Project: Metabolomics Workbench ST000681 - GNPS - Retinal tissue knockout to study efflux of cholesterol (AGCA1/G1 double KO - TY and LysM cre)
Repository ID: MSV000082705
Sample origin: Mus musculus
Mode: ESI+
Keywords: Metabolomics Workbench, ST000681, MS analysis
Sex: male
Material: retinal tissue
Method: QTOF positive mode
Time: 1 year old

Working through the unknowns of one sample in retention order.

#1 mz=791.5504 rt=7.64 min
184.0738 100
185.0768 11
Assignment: A weak lead: PS 35:2, C41H76NO10P, [M+NH4]+.
Annotated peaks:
184.0738 = C5H15NO4P+

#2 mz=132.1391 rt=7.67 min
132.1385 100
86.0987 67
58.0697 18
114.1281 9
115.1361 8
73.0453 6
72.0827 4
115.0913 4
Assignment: Mass differences fit H2O to 114.1281, C2H6O to 86.0987. Low-mass fragments fit 114.1281 C7H16N+. No confident formula. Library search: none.

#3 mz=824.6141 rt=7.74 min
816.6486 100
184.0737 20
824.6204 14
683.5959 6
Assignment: Best ion formula, uncertain: C47H87NO8P+. Some main peaks are unassigned, so the spectrum may be mixed.

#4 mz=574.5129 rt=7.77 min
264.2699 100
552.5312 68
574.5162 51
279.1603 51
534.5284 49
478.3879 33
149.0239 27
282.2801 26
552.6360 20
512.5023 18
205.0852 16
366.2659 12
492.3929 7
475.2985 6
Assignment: Composition C35H69NNaO3+; not identified further. This ion alone may not settle the call.

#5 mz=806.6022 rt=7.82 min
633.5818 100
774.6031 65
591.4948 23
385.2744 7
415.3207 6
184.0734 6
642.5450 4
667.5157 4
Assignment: Best ion formula, uncertain: C47H85NO7P+.
Annotated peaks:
642.5450 = C41H72NO4+
633.5818 = C41H77O4+
591.4948 = C37H68O3P+
415.3207 = C27H43O3+
184.0734 = C5H15NO4P+

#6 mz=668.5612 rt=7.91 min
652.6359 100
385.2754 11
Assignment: Best ion formula, uncertain: C43H74NO4+. Some main peaks are unassigned, so the spectrum may be mixed.

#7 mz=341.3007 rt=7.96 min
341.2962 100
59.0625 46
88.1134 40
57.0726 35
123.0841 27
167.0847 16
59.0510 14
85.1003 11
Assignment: Low-mass fragments fit 88.1134 C5H14N+, 85.1003 C6H13+. No confident formula. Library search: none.

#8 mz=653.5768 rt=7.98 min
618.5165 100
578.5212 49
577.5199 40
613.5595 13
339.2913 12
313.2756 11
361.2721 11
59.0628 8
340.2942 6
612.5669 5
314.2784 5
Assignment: Best ion formula, uncertain: C39H77N2O5+. This ion alone may not settle the call.

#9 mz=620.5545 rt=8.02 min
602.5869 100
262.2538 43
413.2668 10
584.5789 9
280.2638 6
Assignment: Composition C39H74NO4+; not identified further. Some main peaks are unassigned, so the spectrum may be mixed.

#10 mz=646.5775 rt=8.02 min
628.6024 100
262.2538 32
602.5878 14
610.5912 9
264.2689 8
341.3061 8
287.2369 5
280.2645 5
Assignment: Composition C41H76NO4+; not identified further.

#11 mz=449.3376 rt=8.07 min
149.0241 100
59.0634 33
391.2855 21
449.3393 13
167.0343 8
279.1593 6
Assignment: Best ion formula, uncertain: C31H45O2+. Possibly formed in the source. Some main peaks are unassigned, so the spectrum may be mixed.

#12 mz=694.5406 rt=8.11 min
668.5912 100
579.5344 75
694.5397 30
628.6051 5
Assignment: Reads as inorganic or metal-containing ion.

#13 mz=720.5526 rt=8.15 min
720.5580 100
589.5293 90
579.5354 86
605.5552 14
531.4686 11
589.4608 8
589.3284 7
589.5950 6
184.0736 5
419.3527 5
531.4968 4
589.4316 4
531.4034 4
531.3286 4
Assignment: Composition C39H79NO8P+; not identified further.

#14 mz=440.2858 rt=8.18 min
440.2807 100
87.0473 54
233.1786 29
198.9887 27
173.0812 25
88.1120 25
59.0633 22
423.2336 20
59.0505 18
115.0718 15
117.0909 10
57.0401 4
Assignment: Low-mass fragments fit 88.1120 C5H14N+, 59.0505 C3H7O+. No confident formula. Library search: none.

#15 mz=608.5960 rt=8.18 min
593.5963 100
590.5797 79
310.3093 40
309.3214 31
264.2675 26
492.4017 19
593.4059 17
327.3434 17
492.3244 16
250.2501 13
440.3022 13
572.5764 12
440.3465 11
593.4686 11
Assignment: Best ion formula, uncertain: C39H78NO3+. Some main peaks are unassigned, so the spectrum may be mixed.

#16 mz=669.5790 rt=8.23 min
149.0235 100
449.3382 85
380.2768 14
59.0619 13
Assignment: Best ion formula, uncertain: C44H77O4+.

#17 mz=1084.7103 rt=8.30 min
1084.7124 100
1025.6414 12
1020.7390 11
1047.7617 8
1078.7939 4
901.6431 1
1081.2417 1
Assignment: Best ion formula, uncertain: C64H104KNO8P+. This ion alone may not settle the call.

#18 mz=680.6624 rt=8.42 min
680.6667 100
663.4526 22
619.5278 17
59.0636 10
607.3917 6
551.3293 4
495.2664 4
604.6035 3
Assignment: Reads as inorganic or metal-containing ion. A better scan would help confirm this.

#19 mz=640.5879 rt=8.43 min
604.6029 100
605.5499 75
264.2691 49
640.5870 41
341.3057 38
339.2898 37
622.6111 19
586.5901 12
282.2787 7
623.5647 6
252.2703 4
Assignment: Composition C39H78NO5+; not identified further. Class: Glycerolipids.
Annotated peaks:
640.5870 = C39H78NO5+ (precursor)
623.5647 = C39H75O5+ loss of NH3
605.5499 = C39H73O4+ loss of H2O + NH3
341.3057 = C21H41O3+
339.2898 = C21H39O3+
282.2787 = C18H36NO+
264.2691 = C18H34N+
252.2703 = C17H34N+

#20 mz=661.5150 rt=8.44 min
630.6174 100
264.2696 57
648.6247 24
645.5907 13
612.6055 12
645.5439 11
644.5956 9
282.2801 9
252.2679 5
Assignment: Composition C39H74KO5+; not identified further. This ion alone may not settle the call. Some main peaks are unassigned, so the spectrum may be mixed.

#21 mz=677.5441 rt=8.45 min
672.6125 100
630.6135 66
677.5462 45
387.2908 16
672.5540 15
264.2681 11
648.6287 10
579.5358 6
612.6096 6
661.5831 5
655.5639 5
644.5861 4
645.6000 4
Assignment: Reads as inorganic or metal-containing ion.

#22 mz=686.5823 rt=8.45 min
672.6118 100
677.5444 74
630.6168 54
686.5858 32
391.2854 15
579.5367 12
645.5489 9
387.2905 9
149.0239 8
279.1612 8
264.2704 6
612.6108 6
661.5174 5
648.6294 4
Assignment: Composition C42H81KNO3+; not identified further. This ion alone may not settle the call. Some main peaks are unassigned, so the spectrum may be mixed.

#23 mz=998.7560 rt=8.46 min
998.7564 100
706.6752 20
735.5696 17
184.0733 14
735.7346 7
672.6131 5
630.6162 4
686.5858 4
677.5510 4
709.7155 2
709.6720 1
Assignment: A weak lead: PC 52:8, C60H104NO8P, [M+H]+.
Annotated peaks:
998.7564 = C60H105NO8P+ (precursor)
735.7346 = C52H95O+
735.5696 = C44H80O6P+
706.6752 = C45H88NO4+
184.0733 = C5H15NO4P+

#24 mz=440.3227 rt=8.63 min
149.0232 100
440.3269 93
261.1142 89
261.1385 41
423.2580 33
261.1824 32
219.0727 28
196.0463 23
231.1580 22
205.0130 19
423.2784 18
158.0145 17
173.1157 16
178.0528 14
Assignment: No confident formula. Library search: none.

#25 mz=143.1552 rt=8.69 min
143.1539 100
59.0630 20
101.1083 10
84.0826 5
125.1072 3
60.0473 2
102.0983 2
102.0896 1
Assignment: C8H19N2+; most likely C8H18N2 as [M+H]+. No structure assigned.

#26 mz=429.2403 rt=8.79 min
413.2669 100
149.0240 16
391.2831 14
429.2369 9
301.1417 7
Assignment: Best ion formula, uncertain: C24H38KO4+. A better scan would help confirm this. Some main peaks are unassigned, so the spectrum may be mixed.

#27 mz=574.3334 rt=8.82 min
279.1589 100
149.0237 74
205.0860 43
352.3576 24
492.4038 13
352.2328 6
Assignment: [2M+NH4]+ of C16H22O4; a weak lead is Dibutyl phthalate, CCCCOC(=O)c1ccccc1C(=O)OCCCC or something close to it. This ion alone may not settle the call.
Annotated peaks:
352.2328 = C16H34NO7+
279.1589 = C16H23O4+
205.0860 = C12H13O3+
149.0237 = C8H5O3+

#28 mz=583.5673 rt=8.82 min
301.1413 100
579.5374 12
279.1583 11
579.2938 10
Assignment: Best ion formula, uncertain: C37H75O4+. A better scan would help confirm this.

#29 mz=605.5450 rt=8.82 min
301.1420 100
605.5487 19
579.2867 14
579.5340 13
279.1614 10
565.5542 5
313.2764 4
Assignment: Best ion formula, uncertain: C37H74NaO4+. This ion alone may not settle the call.
